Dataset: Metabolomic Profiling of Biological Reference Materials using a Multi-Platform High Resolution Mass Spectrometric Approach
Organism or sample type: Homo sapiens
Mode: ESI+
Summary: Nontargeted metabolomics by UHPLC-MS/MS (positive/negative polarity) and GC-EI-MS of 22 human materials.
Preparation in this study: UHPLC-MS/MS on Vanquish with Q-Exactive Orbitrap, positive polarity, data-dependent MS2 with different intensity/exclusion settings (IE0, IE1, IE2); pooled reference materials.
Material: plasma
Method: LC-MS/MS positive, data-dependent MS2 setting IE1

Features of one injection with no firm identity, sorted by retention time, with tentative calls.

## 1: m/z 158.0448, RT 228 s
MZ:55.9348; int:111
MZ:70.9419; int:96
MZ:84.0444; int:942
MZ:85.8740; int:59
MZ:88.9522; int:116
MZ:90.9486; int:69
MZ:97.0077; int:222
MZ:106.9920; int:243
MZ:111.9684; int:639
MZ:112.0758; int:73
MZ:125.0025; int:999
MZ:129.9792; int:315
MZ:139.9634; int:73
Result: Ion formula C6H8NO4+; adduct and structure open. Much of the strong signal is not assigned to this ion.

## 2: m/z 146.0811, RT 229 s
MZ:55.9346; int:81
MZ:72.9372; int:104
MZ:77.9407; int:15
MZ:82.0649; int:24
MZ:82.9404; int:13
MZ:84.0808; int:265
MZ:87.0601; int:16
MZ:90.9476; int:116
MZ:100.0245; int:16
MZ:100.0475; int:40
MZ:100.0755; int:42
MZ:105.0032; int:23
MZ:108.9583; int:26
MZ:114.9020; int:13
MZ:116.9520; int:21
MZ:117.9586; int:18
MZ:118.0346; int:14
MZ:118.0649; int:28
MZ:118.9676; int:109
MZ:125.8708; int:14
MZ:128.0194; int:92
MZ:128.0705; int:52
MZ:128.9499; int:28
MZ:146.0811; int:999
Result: C6H12NO3+; most likely C6H11NO3 as [M+H]+. No structure assigned.

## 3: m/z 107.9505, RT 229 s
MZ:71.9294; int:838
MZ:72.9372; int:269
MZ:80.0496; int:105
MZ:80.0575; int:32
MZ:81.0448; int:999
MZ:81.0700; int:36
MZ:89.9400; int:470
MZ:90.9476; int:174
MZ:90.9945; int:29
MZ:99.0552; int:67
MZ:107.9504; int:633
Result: Likely inorganic or metal-containing ion. Confidence 0.80.
